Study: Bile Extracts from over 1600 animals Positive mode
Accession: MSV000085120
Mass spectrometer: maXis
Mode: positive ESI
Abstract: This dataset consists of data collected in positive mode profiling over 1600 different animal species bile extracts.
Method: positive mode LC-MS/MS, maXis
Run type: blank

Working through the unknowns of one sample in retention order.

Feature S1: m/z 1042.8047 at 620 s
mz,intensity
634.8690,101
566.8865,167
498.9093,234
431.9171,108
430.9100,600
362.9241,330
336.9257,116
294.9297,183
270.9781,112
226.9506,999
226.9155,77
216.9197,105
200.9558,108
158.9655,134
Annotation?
Likely salt cluster ion: C15H11O26F6Na14+.

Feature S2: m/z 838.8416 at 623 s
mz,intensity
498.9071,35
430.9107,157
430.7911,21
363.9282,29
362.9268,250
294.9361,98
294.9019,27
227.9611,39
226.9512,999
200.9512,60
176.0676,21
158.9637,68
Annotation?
Likely salt cluster ion: C12H8O20F6Na11+.

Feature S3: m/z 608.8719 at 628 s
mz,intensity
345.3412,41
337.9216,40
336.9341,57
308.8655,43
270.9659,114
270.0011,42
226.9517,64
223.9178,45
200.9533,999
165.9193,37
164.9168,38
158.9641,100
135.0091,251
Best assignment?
Likely inorganic or metal-containing ion.

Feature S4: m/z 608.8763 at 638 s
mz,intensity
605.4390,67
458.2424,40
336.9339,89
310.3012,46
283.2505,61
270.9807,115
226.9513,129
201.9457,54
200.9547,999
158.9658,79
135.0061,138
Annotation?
Likely inorganic or metal-containing ion.

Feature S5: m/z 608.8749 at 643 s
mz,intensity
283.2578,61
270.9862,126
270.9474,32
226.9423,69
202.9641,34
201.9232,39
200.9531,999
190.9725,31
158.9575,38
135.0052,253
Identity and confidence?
Likely inorganic or metal-containing ion.

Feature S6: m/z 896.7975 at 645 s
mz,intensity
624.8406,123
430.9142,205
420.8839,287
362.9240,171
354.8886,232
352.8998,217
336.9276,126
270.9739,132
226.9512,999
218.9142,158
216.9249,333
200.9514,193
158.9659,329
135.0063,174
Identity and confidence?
Likely salt cluster ion: C11H13N2O26Na10K2+.

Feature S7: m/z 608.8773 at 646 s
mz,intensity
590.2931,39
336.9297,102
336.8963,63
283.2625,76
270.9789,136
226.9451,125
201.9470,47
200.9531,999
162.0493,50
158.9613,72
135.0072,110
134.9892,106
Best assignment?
Likely inorganic or metal-containing ion.

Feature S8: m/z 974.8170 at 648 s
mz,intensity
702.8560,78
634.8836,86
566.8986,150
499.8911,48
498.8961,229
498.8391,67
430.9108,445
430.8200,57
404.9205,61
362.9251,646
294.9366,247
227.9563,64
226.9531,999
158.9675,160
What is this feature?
Likely salt cluster ion: C14H14O28Na15+.
